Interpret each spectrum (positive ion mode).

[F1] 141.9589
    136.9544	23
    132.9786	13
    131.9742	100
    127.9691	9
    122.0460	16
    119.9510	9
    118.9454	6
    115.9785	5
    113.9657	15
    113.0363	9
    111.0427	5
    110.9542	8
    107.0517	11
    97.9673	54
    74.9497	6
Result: Likely inorganic or metal-containing ion. It comes off at 1.0 min.

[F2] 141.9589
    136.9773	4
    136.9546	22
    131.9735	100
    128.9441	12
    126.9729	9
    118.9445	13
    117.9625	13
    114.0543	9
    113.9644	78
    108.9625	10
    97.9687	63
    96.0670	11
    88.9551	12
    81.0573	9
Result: Likely inorganic or metal-containing ion. It comes off at 1.0 min.

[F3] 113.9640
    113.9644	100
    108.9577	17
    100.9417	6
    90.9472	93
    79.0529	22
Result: Likely inorganic or metal-containing ion. A better scan would help confirm this. It comes off at 1.0 min.

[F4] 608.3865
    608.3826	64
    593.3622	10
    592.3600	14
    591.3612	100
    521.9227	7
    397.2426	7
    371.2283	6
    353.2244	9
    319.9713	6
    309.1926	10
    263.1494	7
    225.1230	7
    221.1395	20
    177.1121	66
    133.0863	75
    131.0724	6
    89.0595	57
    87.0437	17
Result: Likely HO-PEG13-OH, OCCOCCOCCOCCOCCOCCOCCOCCOCCOCCOCCOCCOCCO (C26H54O14, [M+NH4]+). It comes off at 0.9 min.
Assigned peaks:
- 87.0437 = C4H7O2+
- 89.0595 = C4H9O2+ (piece *CCOCCO)
- 133.0863 = C6H13O3+ (piece *CCOCCOCCO)
- 177.1121 = C8H17O4+ (piece *CCOCCOCCOCCO)
- 221.1395 = C10H21O5+ (piece *CCOCCOCCOCCOCCO)
- 263.1494 = C12H23O6+
- 309.1926 = C14H29O7+ (piece *CCOCCOCCOCCOCCOCCOCCO)
- 371.2283 = C16H35O9+ (piece *OCCOCCOCCOCCOCCOCCOCCOCCO)
- 591.3612 = C26H55O14+
- 608.3826 = precursor
Structure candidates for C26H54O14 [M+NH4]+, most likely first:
- HO-PEG13-OH, OCCOCCOCCOCCOCCOCCOCCOCCOCCOCCOCCOCCOCCO, p=0.83
- none of these, p=0.17

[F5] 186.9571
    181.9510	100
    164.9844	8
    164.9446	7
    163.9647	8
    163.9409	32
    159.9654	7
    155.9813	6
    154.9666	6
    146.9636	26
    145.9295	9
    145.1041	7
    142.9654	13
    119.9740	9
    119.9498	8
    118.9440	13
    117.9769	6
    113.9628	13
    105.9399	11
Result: Likely inorganic or metal-containing ion. It comes off at 1.1 min.

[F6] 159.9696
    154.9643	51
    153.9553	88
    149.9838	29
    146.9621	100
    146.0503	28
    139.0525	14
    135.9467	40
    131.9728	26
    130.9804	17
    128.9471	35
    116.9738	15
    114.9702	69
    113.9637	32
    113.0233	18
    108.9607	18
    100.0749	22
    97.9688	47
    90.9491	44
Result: Likely inorganic or metal-containing ion. It comes off at 0.9 min.

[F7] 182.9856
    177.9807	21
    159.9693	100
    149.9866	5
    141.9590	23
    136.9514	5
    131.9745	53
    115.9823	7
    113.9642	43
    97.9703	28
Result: Likely inorganic or metal-containing ion. It comes off at 0.9 min.

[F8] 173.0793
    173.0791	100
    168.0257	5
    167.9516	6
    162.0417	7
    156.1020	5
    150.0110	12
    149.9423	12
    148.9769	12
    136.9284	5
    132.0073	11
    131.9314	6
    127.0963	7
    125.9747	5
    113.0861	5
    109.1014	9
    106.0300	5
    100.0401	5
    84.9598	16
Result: Tentative composition C6H14NaO4+. This spectrum alone may not be enough to confirm it. It comes off at 1.0 min.

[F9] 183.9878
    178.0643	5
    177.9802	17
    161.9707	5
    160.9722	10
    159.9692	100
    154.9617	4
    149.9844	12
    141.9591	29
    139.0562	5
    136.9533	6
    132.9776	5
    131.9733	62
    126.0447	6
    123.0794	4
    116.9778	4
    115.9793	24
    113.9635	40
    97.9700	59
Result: Likely inorganic or metal-containing ion. It comes off at 1.1 min.

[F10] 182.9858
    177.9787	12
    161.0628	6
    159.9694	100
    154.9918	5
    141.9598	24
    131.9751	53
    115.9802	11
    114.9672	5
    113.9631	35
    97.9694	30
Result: Likely inorganic or metal-containing ion. It comes off at 0.9 min.

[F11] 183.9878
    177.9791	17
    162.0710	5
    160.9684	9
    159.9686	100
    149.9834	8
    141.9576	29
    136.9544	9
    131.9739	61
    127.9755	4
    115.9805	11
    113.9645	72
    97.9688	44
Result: Likely inorganic or metal-containing ion. It comes off at 1.2 min.

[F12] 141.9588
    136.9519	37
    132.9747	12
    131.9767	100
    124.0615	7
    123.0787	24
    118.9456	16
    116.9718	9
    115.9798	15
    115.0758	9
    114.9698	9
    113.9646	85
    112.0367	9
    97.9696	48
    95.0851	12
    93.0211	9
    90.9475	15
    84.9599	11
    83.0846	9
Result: Likely inorganic or metal-containing ion. It comes off at 1.0 min.

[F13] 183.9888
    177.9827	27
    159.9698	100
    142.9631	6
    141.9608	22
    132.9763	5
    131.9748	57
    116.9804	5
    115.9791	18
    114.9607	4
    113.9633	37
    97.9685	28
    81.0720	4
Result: Likely inorganic or metal-containing ion. It comes off at 1.1 min.

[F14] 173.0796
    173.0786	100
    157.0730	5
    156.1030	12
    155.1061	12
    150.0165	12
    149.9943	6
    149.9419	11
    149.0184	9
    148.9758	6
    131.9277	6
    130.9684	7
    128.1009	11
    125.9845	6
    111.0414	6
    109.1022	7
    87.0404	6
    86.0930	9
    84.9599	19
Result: No annotation. It comes off at 1.1 min.

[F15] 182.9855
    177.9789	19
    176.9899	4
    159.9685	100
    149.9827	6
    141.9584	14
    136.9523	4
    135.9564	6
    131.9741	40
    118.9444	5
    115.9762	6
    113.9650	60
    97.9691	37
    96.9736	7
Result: Likely inorganic or metal-containing ion. It comes off at 0.9 min.

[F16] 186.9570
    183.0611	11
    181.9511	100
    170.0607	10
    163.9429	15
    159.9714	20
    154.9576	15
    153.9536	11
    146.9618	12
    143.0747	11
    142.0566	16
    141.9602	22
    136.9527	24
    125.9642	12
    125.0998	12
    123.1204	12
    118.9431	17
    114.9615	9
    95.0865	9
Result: Likely inorganic or metal-containing ion. It comes off at 1.1 min.

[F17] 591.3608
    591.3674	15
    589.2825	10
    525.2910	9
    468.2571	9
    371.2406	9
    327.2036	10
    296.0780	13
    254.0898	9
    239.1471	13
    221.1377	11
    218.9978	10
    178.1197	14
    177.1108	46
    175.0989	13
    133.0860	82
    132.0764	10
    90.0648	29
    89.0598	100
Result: Likely HO-PEG13-OH, OCCOCCOCCOCCOCCOCCOCCOCCOCCOCCOCCOCCOCCO (C26H54O14, [M+H]+). It comes off at 0.9 min.
Assigned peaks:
- 89.0598 = C4H9O2+ (piece *CCOCCO)
- 133.0860 = C6H13O3+ (piece *CCOCCOCCO)
- 218.9978 = C3H7O11+
- 221.1377 = C10H21O5+ (piece *CCOCCOCCOCCOCCO)
- 327.2036 = C14H31O8+ (piece *OCCOCCOCCOCCOCCOCCOCCO)
- 525.2910 = C24H45O12+
- 591.3674 = precursor
Structure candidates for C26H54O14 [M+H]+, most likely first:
- HO-PEG13-OH, OCCOCCOCCOCCOCCOCCOCCOCCOCCOCCOCCOCCOCCO, p=0.83
- none of these, p=0.17

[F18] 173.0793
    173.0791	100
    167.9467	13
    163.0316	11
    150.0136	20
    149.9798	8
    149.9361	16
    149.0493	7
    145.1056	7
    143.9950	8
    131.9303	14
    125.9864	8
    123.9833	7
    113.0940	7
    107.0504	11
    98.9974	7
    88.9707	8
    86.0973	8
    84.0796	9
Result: Not annotated. It comes off at 1.0 min.

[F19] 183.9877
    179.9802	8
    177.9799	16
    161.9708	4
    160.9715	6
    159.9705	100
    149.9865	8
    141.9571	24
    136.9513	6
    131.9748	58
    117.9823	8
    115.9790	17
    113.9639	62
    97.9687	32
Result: Likely inorganic or metal-containing ion. It comes off at 1.0 min.

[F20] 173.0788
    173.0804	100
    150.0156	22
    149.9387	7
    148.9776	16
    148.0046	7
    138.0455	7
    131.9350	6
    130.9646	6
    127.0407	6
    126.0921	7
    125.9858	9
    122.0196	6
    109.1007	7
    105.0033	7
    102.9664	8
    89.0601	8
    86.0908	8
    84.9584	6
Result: Tentative composition C6H14NaO4+. This spectrum alone may not be enough to confirm it. It comes off at 1.0 min.

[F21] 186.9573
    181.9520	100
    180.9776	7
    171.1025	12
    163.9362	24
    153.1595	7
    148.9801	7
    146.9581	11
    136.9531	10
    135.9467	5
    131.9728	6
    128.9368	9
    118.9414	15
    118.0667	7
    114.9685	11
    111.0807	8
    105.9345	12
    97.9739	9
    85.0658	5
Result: Likely inorganic or metal-containing ion. It comes off at 1.1 min.

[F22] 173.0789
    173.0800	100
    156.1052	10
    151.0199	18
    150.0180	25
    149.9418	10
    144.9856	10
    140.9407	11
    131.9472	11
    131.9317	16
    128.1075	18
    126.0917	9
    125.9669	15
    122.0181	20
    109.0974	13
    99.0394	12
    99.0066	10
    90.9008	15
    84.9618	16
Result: Tentative composition C6H14NaO4+. This spectrum alone may not be enough to confirm it. Much of the strong signal is not assigned to this ion. It comes off at 1.1 min.

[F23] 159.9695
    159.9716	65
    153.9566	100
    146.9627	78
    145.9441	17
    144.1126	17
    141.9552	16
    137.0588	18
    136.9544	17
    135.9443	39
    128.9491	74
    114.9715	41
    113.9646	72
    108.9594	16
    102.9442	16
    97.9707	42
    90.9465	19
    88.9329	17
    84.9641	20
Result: Likely inorganic or metal-containing ion. A better scan would help confirm this. It comes off at 0.9 min.

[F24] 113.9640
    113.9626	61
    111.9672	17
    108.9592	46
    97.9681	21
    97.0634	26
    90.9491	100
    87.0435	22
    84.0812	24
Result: Likely inorganic or metal-containing ion. A better scan would help confirm this. It comes off at 1.0 min.

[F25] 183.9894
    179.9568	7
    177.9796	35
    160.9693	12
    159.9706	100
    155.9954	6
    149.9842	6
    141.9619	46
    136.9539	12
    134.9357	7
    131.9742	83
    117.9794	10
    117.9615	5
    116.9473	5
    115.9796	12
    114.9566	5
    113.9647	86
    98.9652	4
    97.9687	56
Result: Likely inorganic or metal-containing ion. It comes off at 1.1 min.

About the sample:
Organism: Homo sapiens
MS platform: maXis
Study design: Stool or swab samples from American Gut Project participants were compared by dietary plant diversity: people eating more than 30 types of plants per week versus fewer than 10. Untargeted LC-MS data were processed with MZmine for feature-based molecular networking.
Method: maXis QTOF LC-MS
Study: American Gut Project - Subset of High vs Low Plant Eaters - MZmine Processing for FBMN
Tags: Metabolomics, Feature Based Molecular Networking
